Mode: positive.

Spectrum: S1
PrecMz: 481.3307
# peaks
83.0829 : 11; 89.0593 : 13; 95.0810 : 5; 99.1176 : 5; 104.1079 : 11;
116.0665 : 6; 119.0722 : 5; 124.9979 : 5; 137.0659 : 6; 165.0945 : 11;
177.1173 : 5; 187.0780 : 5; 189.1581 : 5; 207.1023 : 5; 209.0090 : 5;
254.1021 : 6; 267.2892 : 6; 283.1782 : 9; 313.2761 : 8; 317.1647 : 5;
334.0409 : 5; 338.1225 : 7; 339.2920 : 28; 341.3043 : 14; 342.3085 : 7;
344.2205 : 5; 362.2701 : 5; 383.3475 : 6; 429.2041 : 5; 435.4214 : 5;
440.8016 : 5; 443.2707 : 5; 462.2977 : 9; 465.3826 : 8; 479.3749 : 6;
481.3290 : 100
Fragments with one fitting formula: 104.1079 C5H14NO+, 99.1176 C7H15+, 89.0593 C4H9O2+. No formula scored well. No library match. tR 6.6 min.

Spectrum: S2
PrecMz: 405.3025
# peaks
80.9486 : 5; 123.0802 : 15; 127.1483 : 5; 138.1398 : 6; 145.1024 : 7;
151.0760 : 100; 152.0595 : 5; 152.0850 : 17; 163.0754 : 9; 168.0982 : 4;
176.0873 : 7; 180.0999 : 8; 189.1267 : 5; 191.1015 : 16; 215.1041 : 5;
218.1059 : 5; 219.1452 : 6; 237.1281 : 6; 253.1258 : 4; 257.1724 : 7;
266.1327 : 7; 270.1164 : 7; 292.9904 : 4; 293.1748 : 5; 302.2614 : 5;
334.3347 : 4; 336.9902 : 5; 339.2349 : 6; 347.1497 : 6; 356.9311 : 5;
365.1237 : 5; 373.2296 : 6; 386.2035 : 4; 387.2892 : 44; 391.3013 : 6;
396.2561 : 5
Assigned ions: 387.2892 C25H39O3+, 151.0760 C9H11O2+, 123.0802 C8H11O+. Ion formula probably C25H41O4+. Estimated probability 0.60. tR 6.7 min.

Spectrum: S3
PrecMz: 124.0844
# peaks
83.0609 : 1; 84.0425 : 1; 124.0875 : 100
Ion formula probably C6H10N3+. tR 6.9 min.

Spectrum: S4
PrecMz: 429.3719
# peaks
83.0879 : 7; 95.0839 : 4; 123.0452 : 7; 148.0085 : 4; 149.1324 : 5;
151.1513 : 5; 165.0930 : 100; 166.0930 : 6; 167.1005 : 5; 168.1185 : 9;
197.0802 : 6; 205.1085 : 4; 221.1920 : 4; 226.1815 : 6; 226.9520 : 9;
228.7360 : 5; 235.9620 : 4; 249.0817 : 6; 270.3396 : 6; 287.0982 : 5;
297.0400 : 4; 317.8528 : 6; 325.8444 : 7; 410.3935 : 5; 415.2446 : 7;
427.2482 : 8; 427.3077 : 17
Assigned ions: 149.1324 C11H17+, 123.0452 C7H7O2+. Ion formula probably C29H49O2+. Some main peaks are unassigned, so the spectrum may be mixed. tR 8.0 min.

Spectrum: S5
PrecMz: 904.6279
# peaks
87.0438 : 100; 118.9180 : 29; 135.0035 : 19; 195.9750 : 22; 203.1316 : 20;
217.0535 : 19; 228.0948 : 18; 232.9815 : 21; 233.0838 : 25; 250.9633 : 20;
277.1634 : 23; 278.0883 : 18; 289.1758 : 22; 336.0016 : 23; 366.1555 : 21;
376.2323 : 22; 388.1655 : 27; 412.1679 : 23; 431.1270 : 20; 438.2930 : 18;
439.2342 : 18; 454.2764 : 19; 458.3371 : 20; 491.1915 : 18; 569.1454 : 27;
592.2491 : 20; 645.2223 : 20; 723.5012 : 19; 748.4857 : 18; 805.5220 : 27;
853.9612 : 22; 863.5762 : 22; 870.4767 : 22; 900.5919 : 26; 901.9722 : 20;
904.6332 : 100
Fragments with one fitting formula: 87.0438 C4H7O2+. No formula scored well. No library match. tR 6.9 min.

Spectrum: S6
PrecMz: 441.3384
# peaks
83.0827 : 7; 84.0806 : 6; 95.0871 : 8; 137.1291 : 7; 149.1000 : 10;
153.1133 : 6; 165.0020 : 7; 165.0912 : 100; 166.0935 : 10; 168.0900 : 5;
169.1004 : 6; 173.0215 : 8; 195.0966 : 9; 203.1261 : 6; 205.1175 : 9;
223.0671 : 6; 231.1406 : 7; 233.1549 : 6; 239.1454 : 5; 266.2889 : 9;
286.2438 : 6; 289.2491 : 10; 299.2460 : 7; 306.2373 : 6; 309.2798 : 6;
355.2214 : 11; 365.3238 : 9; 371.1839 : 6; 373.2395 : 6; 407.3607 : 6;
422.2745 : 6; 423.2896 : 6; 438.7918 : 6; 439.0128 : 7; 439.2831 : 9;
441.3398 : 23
Fragments: 309.2798 C20H37O2+, 233.1549 C15H21O2+, 169.1004 C13H13+, 165.0912 C10H13O2+. Ion formula probably C29H45O3+. Likely class: Prenol lipids. Estimated probability 0.58. tR 6.6 min.

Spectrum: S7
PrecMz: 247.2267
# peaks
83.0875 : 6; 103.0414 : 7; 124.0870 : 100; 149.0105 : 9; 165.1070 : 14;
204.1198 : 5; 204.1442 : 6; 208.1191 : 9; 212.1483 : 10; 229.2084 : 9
Ion formula probably C14H31O3+. This ion alone may not settle the call. tR 6.8 min.

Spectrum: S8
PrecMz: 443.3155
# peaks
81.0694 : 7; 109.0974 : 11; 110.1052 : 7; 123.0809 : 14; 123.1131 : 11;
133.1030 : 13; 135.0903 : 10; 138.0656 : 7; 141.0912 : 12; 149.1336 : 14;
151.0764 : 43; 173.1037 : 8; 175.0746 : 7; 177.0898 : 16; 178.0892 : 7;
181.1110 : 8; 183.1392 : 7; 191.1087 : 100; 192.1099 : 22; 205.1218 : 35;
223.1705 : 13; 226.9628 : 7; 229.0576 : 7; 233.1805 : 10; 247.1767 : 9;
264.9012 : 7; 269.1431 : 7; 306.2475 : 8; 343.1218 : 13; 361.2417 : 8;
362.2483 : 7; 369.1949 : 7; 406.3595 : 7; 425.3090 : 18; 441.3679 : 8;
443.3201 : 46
Main product ions: 205.1218 C13H17O2+, 177.0898 C11H13O2+, 151.0764 C9H11O2+. Ion formula probably C28H43O4+. tR 6.9 min.

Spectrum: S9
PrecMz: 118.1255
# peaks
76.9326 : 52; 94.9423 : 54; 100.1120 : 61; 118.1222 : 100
Ion formula probably C6H16NO+. tR 8.0 min.

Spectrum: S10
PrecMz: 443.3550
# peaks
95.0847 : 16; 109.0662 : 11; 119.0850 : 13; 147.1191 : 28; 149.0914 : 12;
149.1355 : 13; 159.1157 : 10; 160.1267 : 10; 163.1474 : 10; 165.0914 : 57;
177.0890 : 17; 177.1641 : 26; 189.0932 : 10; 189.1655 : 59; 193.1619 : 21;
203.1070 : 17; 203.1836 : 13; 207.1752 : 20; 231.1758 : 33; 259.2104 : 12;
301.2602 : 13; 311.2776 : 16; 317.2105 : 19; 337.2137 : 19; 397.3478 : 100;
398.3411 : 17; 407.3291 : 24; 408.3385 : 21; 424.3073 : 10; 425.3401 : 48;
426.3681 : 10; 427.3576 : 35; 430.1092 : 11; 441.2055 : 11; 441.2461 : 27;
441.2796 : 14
Neutral losses: CH2O2 to 397.3478. Fragments with one fitting formula: 149.0914 C5H13N2O3+. No formula scored well. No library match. tR 6.8 min.

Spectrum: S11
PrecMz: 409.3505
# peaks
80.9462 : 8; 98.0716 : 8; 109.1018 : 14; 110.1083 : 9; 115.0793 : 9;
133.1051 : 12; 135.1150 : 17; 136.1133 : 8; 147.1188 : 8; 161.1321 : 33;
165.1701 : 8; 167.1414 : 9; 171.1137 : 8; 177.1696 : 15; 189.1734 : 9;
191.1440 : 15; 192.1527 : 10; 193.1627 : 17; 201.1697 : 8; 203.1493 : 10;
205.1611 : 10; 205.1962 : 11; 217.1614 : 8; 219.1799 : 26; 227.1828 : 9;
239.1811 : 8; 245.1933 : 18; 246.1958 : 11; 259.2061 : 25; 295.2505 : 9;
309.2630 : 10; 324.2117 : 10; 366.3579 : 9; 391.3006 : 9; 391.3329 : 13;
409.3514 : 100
Fragments with one fitting formula: 136.1133 C9H14N+, 109.1018 C8H13+. No formula scored well. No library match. tR 7.3 min.

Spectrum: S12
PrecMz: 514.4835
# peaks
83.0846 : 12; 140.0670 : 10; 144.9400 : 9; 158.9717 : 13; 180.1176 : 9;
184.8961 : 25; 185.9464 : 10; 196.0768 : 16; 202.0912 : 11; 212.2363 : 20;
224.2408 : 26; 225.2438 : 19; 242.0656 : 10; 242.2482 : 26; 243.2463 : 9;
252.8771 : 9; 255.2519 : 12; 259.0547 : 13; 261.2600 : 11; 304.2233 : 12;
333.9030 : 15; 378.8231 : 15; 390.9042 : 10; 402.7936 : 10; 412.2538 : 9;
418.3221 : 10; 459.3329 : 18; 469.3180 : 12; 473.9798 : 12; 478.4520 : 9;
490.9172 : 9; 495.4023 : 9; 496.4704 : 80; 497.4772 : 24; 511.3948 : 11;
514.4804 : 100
Neutral losses: H2O to 496.4704. Fragment formulas: 496.4704 C31H62NO3+, 242.2482 C15H32NO+, 212.2363 C14H30N+. Ion formula probably C31H64NO4+. tR 8.8 min.

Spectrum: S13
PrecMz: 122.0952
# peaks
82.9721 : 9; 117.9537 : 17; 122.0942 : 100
Ion formula probably C6H13NNa+. This ion alone may not settle the call. tR 8.6 min.

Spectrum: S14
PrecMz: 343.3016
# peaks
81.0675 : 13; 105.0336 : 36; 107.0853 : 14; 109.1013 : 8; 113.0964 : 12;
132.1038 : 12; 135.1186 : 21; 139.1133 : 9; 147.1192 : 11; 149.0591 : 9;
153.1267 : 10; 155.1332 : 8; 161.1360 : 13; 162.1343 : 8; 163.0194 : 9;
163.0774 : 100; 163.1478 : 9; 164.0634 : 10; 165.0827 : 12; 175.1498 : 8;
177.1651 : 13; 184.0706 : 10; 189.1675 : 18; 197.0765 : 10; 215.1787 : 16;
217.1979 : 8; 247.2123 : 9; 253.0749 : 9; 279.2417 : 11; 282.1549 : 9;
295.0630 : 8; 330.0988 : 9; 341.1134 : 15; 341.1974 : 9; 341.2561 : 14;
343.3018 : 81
Fragments with one fitting formula: 109.1013 C8H13+, 107.0853 C8H11+. No formula scored well. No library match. tR 6.9 min.

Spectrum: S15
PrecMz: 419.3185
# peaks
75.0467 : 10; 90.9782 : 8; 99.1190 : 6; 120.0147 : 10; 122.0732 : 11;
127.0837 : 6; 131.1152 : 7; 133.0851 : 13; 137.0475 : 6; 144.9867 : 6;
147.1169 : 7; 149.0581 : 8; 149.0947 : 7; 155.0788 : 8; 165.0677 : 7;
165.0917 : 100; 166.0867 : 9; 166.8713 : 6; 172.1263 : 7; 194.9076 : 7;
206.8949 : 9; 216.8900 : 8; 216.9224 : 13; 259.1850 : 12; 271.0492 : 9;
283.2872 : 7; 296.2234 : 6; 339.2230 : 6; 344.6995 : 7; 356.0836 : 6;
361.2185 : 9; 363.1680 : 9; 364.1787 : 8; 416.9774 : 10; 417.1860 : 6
Tentatively 11'-Carboxy-alpha-chromanol, Cc1c(C)c2c(c(C)c1O)CCC(C)(CCCC(C)CCCC(C)CCC(=O)O)O2 or a related isomer (C26H42O4, [M+H]+). A better scan would help confirm this. Estimated probability 0.60. tR 7.0 min.
Structure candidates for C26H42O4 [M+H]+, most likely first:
  11'-Carboxy-alpha-chromanol, Cc1c(C)c2c(c(C)c1O)CCC(C)(CCCC(C)CCCC(C)CCC(=O)O)O2 60%
  other 40%

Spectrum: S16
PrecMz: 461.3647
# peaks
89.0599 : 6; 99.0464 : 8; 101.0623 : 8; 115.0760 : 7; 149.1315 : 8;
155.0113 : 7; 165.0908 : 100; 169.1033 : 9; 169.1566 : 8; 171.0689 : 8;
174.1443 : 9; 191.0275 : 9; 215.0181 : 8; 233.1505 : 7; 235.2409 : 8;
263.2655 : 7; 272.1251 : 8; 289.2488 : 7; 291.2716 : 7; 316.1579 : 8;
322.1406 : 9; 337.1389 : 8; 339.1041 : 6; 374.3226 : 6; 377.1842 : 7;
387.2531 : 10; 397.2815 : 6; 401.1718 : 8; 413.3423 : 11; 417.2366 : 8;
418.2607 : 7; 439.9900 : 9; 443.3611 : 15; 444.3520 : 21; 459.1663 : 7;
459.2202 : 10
Ion formula probably C29H49O4+. A better scan would help confirm this. Estimated probability 0.77. tR 7.6 min.
Structure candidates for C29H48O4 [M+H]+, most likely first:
  13'-carboxy-alpha-tocopherol, Cc1c(C)c2c(c(C)c1O)CCC(C)(CCCC(C)CCCC(C)CCCC(C)C(=O)O)O2 15%
  other 85%

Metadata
Sample origin: Homo sapiens
Mass spectrometer: impact
Study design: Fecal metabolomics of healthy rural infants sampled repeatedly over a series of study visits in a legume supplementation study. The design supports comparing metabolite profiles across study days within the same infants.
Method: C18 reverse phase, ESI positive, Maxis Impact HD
Material: feces
Time: day 18
Extract: ethanol-water (9:1)
Clinical group: healthy
Dataset: Malawi Legume Study
MassIVE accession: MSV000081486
